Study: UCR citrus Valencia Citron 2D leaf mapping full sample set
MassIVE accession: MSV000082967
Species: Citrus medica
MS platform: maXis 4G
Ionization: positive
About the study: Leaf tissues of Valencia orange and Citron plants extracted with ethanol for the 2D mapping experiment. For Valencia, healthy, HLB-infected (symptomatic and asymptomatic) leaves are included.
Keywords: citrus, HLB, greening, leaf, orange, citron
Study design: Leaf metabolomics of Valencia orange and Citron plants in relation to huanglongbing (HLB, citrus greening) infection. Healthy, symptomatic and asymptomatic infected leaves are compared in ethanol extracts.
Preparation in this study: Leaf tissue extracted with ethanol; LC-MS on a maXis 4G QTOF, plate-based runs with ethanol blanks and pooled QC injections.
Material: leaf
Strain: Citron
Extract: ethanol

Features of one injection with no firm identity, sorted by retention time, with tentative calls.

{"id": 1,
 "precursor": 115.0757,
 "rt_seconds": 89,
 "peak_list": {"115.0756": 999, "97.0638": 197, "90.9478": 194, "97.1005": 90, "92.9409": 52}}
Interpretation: Likely formula C6H10O2 ([M+H]+, ion C6H11O2+).

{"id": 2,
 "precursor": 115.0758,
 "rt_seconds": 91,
 "peak_list": {"115.0754": [999, "precursor"], "97.0648": [343, "C6H9O+"], "90.9468": 180, "74.9646": 48}}
Interpretation: Ion formula probably C6H11O2+. (p = 0.52).
Ranked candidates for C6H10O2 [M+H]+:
- Gamma-Caprolactone, CCC1CCC(=O)O1: 0.10
- not listed: 0.90

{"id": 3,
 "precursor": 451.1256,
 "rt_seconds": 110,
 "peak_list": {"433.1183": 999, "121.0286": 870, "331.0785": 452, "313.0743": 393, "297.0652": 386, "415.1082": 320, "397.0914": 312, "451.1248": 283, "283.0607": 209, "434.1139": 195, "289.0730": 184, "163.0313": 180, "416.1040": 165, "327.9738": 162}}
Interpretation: Likely formula C21H22O11 ([M+H]+, ion C21H23O11+).
